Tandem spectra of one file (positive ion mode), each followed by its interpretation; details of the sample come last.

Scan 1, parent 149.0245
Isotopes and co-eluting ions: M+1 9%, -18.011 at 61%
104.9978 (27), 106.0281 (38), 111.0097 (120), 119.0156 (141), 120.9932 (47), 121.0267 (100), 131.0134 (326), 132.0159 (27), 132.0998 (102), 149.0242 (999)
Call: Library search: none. No formula scored well. Mass differences fit H2O to 131.0134, C2H4 to 120.9932. Observed at 15.2 min. Energy setting: 9.

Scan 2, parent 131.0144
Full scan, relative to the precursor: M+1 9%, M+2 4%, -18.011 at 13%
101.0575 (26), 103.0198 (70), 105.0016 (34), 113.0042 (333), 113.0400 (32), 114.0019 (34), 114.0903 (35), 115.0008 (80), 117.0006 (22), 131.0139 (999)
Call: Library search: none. No formula scored well. Mass differences fit H2O to 113.0042, CO to 103.0198. Observed at 15.4 min. Energy setting: 8.

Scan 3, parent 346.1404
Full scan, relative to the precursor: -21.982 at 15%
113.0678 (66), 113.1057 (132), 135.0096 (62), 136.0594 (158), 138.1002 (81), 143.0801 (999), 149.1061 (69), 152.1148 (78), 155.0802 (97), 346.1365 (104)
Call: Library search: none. Formula candidates: C14H24N3O5S+, score 0.08. By mass alone: 155.0802 C7H11N2O2+, 149.1061 C9H13N2+, 143.0801 C6H11N2O2+. Observed at 15.4 min. Energy setting: 25.

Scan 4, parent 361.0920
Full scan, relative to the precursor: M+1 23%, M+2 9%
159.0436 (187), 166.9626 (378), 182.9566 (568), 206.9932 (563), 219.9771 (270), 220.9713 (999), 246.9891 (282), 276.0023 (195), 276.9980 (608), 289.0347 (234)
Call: Probably not a sample metabolite as such: iron adduct ion, FeC14H25O7+. Observed at 15.4 min. Energy setting: 26.

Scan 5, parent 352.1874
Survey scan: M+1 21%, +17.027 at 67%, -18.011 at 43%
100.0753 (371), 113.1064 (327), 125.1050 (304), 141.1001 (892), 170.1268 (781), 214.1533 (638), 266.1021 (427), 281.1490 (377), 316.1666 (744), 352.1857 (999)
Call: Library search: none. No formula scored well. Mass differences fit 2 H2O to 316.1666. By mass alone: 170.1268 C8H16N3O+, 113.1064 C6H13N2+. Observed at 15.6 min. Energy setting: 26.

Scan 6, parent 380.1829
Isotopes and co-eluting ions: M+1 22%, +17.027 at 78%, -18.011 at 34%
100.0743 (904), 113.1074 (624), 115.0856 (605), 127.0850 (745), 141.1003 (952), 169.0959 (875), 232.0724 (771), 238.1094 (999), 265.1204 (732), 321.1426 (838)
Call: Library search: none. No formula scored well. By mass alone: 169.0959 C8H13N2O2+, 127.0850 C6H11N2O+, 115.0856 C5H11N2O+, 100.0743 C5H10NO+. Observed at 15.7 min. Energy setting: 28.

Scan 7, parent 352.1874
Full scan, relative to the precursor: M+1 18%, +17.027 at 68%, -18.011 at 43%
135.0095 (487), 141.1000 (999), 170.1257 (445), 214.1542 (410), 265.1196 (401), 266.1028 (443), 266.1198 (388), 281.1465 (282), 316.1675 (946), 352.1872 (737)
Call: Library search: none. No formula scored well. Observed at 16.1 min. Energy setting: 26.

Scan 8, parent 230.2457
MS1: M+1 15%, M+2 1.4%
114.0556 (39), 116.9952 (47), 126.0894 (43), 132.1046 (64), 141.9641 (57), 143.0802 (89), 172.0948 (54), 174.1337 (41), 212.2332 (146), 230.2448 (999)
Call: Tentative composition C14H32NO+. Possibly formed in the source. Observed at 16.5 min. Energy setting: 16.

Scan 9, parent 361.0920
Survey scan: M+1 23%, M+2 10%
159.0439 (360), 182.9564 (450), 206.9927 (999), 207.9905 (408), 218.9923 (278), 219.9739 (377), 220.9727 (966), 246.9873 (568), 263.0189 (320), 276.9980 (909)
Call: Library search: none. No formula scored well. Observed at 16.5 min. Energy setting: 26.

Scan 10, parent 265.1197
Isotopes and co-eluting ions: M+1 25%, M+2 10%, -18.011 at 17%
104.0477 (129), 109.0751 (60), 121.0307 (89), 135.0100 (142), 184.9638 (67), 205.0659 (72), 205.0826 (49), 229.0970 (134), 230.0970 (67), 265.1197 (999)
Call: Tentative composition C10H21N2O4S+. This ion alone may not settle the call. Observed at 16.7 min. Energy setting: 19.

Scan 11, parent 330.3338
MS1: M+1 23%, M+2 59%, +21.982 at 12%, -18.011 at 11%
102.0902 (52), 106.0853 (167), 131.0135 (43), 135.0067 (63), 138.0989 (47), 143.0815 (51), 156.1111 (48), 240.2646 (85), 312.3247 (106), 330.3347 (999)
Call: Tentative composition C20H44NO2+. Observed at 16.7 min. Energy setting: 24.

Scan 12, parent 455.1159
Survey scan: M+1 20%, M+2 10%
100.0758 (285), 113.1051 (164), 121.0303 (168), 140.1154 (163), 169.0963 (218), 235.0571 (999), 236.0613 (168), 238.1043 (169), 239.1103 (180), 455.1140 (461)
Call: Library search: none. No formula scored well. Observed at 16.7 min. Energy setting: 34.

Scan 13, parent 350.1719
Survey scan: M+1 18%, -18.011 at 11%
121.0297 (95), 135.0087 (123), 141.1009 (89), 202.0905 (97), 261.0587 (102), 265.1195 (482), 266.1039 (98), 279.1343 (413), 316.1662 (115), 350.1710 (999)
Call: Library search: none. Formula candidates: C14H28N3O5S+, score 0.23. By mass alone: 141.1009 C7H13N2O+. Observed at 17.3 min. Energy setting: 26.

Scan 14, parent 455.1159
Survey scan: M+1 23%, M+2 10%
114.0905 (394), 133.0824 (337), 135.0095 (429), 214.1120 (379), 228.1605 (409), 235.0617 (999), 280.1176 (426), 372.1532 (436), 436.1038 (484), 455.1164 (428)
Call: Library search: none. No formula scored well. By mass alone: 114.0905 C6H12NO+. Observed at 17.5 min. Energy setting: 34.

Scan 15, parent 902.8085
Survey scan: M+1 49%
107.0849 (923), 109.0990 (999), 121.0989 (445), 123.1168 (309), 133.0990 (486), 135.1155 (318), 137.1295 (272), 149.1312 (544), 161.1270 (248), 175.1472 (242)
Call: The ion is C57H108NO6+. This scan alone may not settle the call. Observed at 17.7 min. Energy setting: 70.

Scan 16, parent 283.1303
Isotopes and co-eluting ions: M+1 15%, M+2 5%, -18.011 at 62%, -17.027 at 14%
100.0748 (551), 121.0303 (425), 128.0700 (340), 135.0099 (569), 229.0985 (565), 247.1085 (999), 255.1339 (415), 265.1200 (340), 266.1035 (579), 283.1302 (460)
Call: Likely formula C10H22N2O5S ([M+H]+, ion C10H23N2O5S+). Observed at 17.7 min. Energy setting: 20.
Peak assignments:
100.0748 = C5H10NO+
121.0303 = C4H9O2S+
128.0700 = C6H10NO2+
135.0099 = C4H7O3S+
229.0985 = C10H17N2O2S+ loss of 3 H2O
247.1085 = C10H19N2O3S+ loss of 2 H2O
255.1339 = C9H23N2O4S+ loss of CO
265.1200 = C10H21N2O4S+ loss of H2O
266.1035 = C10H20NO5S+ loss of NH3
283.1302 = precursor

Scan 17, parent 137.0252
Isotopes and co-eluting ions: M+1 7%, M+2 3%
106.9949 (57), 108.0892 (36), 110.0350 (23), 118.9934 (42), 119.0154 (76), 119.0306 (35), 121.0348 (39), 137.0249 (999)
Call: Tentative composition C4H9O3S+. This scan alone may not settle the call. Observed at 18.0 min. Energy setting: 8.5.

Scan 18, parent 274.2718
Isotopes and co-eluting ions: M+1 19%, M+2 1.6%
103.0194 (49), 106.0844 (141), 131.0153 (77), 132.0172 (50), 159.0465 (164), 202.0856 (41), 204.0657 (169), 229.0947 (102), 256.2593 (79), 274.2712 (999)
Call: Likely formula C16H35NO2 ([M+H]+, ion C16H36NO2+). Observed at 18.3 min. Energy setting: 19.

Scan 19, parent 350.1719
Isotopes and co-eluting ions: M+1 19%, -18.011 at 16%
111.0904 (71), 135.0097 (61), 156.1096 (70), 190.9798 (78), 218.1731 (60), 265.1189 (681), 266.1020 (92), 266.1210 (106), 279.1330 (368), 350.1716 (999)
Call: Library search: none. No formula scored well. By mass alone: 111.0904 C6H11N2+. Observed at 18.4 min. Energy setting: 26.

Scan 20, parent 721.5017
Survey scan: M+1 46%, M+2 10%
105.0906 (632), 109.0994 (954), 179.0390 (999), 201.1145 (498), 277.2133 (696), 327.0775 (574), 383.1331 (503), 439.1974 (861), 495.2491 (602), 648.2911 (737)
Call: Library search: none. No formula scored well. Observed at 18.4 min. Energy setting: 55.

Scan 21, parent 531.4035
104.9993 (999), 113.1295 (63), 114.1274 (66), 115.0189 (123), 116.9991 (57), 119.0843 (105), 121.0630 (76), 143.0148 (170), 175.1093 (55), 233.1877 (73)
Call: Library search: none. Formula candidates: C30H59O5S+, score 0.12. By mass alone: 119.0843 C9H11+. Observed at 18.5 min. Energy setting: 40.

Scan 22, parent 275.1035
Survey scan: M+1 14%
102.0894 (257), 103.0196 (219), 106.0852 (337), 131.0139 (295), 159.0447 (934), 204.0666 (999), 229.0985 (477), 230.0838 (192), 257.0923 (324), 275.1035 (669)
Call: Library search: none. No formula scored well. Mass differences fit H2O to 257.0923, CH2O2 to 229.0985. By mass alone: 106.0852 C4H12NO2+. Observed at 18.6 min. Energy setting: 20.

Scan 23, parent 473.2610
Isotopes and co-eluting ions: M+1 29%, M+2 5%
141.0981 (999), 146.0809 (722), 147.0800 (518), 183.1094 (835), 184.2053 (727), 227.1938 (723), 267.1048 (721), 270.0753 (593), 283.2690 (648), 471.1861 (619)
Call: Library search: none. No formula scored well. Observed at 18.6 min. Energy setting: 35.4.

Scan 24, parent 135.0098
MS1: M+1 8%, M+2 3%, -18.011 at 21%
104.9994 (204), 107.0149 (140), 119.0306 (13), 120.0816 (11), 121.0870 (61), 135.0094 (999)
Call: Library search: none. Formula candidates: C4H7O3S+, score 0.53. If C4H7O3S+: peaks explained: 107.0149 C3H7O2S+, 104.9994 C3H5O2S+. Mass differences fit CO to 107.0149, CH2O to 104.9994. Observed at 18.7 min. Energy setting: 8.

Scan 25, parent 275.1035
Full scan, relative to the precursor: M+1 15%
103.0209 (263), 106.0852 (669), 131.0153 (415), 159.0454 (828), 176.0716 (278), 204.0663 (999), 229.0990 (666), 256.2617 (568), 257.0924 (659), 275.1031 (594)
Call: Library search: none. No formula scored well. Mass differences fit H2O to 257.0924. By mass alone: 106.0852 C4H12NO2+. Observed at 19.2 min. Energy setting: 20.

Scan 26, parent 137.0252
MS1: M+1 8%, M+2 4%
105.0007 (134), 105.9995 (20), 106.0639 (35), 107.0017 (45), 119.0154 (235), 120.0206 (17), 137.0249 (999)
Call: Tentative composition C4H9O3S+. This scan alone may not settle the call. Observed at 19.3 min. Energy setting: 8.5.
Peak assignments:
119.0154 = C4H7O2S+ loss of H2O
137.0249 = precursor

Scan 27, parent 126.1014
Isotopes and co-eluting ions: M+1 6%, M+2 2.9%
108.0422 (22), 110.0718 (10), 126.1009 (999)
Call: The ion is C6H12N3+. This scan alone may not settle the call. Observed at 19.4 min. Energy setting: 8.

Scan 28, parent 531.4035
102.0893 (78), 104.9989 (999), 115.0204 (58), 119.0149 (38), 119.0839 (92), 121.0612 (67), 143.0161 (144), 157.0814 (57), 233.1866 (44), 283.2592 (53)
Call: Tentative composition C30H59O5S+. This spectrum alone may not be enough to confirm it. Observed at 19.6 min. Energy setting: 40.
Candidates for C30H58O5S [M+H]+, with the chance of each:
Didodecyl 3,3'-sulphinylbispropionate, CCCCCCCCCCCCOC(=O)CC[S+]([O-])CCC(=O)OCCCCCCCCCCCC (0.16)
CCCCCCCCCCCCOC(=O)CCSCC(O)C(=O)OCCCCCCCCCCCC (0.05)
CCCCCCCCCCCCOC(=O)CCSCCC(=O)OCCCCCCCCCCCCO (in silico) (0.03)
something else (0.76)
Peak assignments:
104.9989 = C3H5O2S+
115.0204 = C5H7OS+
119.0839 = C9H11+

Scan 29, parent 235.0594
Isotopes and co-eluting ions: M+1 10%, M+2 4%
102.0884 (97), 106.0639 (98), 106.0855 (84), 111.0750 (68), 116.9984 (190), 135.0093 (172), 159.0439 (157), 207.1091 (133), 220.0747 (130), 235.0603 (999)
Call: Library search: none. No formula scored well. By mass alone: 106.0855 C4H12NO2+. Observed at 20.7 min. Energy setting: 16.

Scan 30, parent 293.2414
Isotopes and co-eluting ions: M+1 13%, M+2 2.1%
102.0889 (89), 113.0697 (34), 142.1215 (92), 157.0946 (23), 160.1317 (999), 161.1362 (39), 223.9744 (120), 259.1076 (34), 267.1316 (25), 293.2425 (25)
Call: Tentatively Edetol, CC(O)CN(CCN(CC(C)O)CC(C)O)CC(C)O (C14H32N2O4, [M+H]+). This spectrum alone may not be enough to confirm it. Observed at 21.0 min. Energy setting: 21.
Candidates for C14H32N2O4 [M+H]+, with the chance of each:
Edetol, CC(O)CN(CCN(CC(C)O)CC(C)O)CC(C)O (0.61)
something else (0.39)
Peak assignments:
142.1215 = C8H16NO+
160.1317 = C8H18NO2+
293.2425 = precursor

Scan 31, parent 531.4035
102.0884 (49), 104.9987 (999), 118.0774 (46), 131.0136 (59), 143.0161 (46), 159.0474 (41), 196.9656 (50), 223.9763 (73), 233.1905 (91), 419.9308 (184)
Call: [M+H]+ of C30H58O5S; a weak lead is CCCCCCCCCCCCOC(=O)CCSCCC(=O)OCCCCCCC(O)CCCCC or something close to it. This spectrum alone may not be enough to confirm it. Observed at 21.2 min. Energy setting: 40.
Candidates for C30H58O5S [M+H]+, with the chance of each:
Didodecyl 3,3'-sulphinylbispropionate, CCCCCCCCCCCCOC(=O)CC[S+]([O-])CCC(=O)OCCCCCCCCCCCC (0.10)
CCCCCCCCCCCCOC(=O)CCSCC(O)C(=O)OCCCCCCCCCCCC (0.08)
CCCCCCCCCCCCOC(=O)CCSCCC(=O)OCCCCCCCCCCCCO (in silico) (0.04)
CCCCCCCCCCCCOC(=O)CCSCCC(OCCCCCCCCCCCC)=[O+][O-] (0.03)
CCCCCCCCCCCCOC(=O)CCSCCC(=O)OCCCCCCC(O)CCCCC (0.03)
something else (0.72)
Peak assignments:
104.9987 = C3H5O2S+
233.1905 = C13H29OS+

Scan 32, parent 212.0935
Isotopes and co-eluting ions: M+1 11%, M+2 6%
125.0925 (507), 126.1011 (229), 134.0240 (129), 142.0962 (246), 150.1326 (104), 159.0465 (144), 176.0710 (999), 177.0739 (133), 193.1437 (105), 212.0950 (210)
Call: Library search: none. No formula scored well. By mass alone: 126.1011 C6H12N3+. Observed at 21.2 min. Energy setting: 14.5.

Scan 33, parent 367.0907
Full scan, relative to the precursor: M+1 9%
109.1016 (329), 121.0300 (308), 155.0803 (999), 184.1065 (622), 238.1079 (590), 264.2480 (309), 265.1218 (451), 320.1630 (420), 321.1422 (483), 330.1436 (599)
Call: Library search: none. No formula scored well. By mass alone: 155.0803 C7H11N2O2+. Observed at 21.2 min. Energy setting: 26.9.

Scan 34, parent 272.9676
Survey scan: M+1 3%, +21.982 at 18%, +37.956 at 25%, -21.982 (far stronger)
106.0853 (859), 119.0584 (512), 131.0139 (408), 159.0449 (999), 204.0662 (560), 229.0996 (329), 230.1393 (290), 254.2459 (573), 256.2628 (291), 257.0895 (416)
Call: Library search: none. No formula scored well. Observed at 21.2 min. Energy setting: 19.

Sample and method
Source: Homo sapiens
Mass spectrometer: Agilent 6550 QTOF
Sample metadata: method: HILIC positive mode; material: follicular fluid; clinical group: unexplained infertility; fertility status: UI; sample source: Follicular fluid
Dataset: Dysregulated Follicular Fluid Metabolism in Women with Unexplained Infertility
